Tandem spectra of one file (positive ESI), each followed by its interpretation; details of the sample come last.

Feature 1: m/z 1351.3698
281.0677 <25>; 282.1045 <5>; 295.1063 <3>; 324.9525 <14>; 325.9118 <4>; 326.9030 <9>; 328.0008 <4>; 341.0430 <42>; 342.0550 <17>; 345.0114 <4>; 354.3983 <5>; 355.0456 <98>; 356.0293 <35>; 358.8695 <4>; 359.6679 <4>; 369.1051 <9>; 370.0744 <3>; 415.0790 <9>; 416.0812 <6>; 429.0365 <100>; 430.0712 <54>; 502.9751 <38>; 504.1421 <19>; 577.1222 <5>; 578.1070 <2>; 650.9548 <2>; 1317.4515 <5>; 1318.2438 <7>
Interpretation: Reads as siloxane background ion. This scan alone may not settle the call. (p = 0.93). Observed at 1579 s.

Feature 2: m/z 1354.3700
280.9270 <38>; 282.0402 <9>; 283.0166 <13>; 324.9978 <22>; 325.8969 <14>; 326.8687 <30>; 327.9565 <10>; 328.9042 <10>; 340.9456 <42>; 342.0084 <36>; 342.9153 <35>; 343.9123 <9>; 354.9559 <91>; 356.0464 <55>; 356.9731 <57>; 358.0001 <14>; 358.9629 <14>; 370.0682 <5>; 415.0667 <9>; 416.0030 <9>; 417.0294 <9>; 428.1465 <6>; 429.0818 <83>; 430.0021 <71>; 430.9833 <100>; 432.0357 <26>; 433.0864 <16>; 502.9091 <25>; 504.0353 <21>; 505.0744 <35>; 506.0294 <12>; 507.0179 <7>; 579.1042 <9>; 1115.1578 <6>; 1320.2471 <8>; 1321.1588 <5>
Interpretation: Reads as siloxane background ion. This scan alone may not settle the call. (p = 0.93). Observed at 1580 s.

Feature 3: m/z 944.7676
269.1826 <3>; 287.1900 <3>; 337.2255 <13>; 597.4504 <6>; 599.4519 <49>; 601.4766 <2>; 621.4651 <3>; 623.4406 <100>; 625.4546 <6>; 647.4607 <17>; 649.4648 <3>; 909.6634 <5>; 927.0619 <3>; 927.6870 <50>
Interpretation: Ion formula probably C61H102NO6+. This scan alone may not settle the call. Much of the strong signal is not assigned to this ion. Observed at 1585 s.

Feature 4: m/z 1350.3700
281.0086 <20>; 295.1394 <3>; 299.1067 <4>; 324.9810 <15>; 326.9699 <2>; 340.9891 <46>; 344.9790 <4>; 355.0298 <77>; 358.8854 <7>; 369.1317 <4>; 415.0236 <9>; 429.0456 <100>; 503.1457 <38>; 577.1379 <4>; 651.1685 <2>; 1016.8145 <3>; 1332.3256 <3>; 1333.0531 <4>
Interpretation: Reads as siloxane background ion. This scan alone may not settle the call. (p = 0.93). Observed at 1588 s.

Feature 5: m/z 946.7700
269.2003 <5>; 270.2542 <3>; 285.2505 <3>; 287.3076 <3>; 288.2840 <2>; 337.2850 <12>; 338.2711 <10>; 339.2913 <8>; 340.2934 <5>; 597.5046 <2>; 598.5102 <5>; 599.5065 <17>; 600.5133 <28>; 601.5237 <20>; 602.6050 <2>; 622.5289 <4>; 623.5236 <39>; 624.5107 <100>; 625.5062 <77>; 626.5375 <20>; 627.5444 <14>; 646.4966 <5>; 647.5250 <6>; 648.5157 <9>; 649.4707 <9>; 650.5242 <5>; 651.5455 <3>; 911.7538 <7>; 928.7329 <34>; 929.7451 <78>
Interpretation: Ion formula probably C61H102NO6+. The selected precursor is its M+2 isotope peak. (p = 0.50). Observed at 1590 s.

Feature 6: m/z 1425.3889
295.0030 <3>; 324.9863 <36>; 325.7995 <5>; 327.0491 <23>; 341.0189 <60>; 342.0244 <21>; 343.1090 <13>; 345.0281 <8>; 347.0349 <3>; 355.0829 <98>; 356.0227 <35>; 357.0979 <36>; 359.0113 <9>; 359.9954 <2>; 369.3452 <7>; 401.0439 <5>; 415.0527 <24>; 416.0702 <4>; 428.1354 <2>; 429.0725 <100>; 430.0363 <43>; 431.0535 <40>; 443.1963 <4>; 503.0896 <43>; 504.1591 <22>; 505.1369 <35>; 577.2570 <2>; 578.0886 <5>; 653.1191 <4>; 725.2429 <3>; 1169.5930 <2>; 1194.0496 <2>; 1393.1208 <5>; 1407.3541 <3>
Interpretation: Reads as siloxane background ion. This scan alone may not settle the call. (p = 0.93). Observed at 1596 s.

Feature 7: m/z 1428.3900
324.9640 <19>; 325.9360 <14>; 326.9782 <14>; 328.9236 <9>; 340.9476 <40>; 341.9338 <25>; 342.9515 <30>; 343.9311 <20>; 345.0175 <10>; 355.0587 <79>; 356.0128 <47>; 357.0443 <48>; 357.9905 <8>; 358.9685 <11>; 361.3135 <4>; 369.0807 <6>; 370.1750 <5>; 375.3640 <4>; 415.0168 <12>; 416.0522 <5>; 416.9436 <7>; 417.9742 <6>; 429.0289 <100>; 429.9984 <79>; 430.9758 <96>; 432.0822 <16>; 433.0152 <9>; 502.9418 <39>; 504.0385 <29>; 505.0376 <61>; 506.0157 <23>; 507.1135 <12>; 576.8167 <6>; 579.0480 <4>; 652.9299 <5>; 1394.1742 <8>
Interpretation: Reads as siloxane background ion. This scan alone may not settle the call. (p = 0.93). Observed at 1597 s.

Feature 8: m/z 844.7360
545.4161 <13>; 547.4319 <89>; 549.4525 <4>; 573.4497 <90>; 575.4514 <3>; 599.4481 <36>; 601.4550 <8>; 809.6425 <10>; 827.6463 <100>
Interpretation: The ion is C53H98NO6+. This scan alone may not settle the call. Observed at 1598 s.

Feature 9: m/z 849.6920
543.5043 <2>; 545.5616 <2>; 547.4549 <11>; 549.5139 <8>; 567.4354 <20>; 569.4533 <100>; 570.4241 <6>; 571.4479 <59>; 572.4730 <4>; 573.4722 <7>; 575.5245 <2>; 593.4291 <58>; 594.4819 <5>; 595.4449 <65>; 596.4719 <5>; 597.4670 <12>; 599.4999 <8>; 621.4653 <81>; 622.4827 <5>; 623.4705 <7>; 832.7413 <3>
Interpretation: The ion is C53H94NaO6+. This scan alone may not settle the call. Observed at 1605 s.

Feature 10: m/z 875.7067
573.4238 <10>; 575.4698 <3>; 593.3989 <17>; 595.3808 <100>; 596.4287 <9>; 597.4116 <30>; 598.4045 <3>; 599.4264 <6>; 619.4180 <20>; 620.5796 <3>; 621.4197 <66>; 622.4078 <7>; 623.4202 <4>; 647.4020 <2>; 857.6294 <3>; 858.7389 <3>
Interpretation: The ion is C55H96NaO6+. This scan alone may not settle the call. Much of the strong signal is not assigned to this ion. Observed at 1606 s.

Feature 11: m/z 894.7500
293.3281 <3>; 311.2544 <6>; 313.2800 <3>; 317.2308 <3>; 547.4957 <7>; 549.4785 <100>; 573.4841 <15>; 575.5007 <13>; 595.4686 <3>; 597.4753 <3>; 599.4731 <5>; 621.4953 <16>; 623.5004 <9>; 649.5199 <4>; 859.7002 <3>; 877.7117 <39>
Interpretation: The ion is C57H100NO6+. Observed at 1607 s.

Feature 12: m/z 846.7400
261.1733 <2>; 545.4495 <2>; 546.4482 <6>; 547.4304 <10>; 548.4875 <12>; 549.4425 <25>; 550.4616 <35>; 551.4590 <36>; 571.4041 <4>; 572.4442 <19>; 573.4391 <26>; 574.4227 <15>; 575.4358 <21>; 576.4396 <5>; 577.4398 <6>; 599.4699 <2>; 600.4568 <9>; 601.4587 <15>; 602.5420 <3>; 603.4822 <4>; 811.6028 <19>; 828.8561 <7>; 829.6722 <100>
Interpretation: Ion formula probably C53H98NO6+. The selected precursor is its M+2 isotope peak. Observed at 1609 s.

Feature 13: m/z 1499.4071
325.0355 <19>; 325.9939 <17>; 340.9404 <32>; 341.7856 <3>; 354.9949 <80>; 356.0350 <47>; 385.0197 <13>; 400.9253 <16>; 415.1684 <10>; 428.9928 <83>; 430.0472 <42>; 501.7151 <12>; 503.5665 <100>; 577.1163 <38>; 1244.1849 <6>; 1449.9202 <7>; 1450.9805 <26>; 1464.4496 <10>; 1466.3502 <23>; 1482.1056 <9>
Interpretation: Reads as siloxane background ion. This scan alone may not settle the call. (p = 0.93). Observed at 1612 s.

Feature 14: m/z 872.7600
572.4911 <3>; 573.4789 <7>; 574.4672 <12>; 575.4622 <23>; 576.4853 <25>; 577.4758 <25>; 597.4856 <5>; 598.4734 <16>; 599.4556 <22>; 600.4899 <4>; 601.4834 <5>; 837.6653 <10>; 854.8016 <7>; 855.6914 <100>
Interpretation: The ion is C55H100NO6+. The selected precursor is its M+2 isotope peak. Observed at 1614 s.

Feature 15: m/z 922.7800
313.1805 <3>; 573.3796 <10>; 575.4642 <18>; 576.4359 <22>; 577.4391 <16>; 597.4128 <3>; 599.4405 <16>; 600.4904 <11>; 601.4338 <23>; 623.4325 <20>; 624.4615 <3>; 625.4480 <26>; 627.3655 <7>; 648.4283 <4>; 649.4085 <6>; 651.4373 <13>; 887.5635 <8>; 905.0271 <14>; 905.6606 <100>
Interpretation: The ion is C59H104NO6+. This scan alone may not settle the call. Much of the strong signal is not assigned to this ion. Observed at 1618 s.

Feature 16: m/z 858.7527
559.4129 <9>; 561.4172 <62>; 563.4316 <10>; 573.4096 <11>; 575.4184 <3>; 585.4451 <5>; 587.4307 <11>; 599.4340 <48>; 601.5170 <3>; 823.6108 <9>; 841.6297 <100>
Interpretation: The ion is C54H100NO6+. This scan alone may not settle the call. Much of the strong signal is not assigned to this ion. Observed at 1618 s.

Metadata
Organism or sample type: Homo sapiens
Acquired on: LTQ Velos ETD
Clinical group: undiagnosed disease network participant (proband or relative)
Material: blood plasma
Method: LC-MS/MS lipidomics, positive mode
Study: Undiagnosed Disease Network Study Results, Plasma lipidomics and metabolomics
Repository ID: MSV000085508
